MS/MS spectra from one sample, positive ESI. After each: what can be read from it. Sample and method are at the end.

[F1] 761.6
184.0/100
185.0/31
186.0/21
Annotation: Best ion formula, uncertain: C41H82N2O8P+. Eluted at 13.6 min.

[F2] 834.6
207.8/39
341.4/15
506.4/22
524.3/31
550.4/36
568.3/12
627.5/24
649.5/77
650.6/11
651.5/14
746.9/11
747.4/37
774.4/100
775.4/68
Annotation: Best ion formula, uncertain: C48H85NO8P+. Eluted at 13.9 min.

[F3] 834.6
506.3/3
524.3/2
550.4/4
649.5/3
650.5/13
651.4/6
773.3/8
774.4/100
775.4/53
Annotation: Best ion formula, uncertain: C46H86NNaO8P+. This ion alone may not settle the call. Eluted at 15.0 min.

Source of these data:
Species: Mus musculus
Mass spectrometer: LTQ-FT Thermo Scientific
Study design: Lipid droplets were isolated from hepatocytes of mice that were fed normal chow, fasted, or fed a high-fat diet. Lipidomic profiles of triacylglycerols and phospholipids were compared to see how nutritional stress changes the lipid droplet lipidome.
Preparation in this study: Lipid droplets isolated from mouse liver, lipids extracted, diluted 1:50 for TG and 1:3 for phospholipids; reverse-phase C18 UHPLC (Hypersil GOLD) with positive ESI on LTQ-FT Ultra.
Treatment: fed normal chow diet
Material: hepatocyte lipid droplets
Genotype: wild type
Method: phospholipid positive mode LC-MS, FT-ICR
Title: MetaboLights MTBLS26 - GNPS Lipidomic analysis of lipid droplets from murine hepatocytes reveals distinct signatures for nutritional stress.
